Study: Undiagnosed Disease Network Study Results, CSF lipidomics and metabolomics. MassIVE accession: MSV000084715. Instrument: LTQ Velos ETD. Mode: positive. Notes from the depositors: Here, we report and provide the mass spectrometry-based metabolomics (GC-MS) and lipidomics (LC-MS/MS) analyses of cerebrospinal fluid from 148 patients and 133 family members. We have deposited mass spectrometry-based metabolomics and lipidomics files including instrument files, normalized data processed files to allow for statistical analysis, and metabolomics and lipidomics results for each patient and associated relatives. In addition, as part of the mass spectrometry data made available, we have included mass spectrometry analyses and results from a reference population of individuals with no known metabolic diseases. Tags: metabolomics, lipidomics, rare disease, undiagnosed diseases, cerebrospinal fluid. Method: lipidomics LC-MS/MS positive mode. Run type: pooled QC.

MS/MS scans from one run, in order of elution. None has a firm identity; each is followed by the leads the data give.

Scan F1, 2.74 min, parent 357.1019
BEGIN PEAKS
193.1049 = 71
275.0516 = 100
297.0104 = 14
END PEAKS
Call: Formula candidates: C17H17N4O3S+ (75% of fragment height).

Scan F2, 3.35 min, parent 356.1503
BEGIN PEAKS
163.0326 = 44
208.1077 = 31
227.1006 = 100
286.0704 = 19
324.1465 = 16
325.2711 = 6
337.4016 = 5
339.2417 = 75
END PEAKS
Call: Best ion formula, uncertain: C20H22NO5+. Some main peaks are unassigned, so the spectrum may be mixed.

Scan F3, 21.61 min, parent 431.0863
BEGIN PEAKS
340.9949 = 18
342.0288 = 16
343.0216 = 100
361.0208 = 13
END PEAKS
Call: Formula candidates: C21H16N2NaO7+ (91% of fragment height).

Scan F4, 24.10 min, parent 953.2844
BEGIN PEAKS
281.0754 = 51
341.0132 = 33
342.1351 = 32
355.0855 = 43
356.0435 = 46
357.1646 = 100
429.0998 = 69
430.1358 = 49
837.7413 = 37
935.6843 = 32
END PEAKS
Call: Likely siloxane background ion. This scan alone may not settle the call. Estimated probability 0.93.
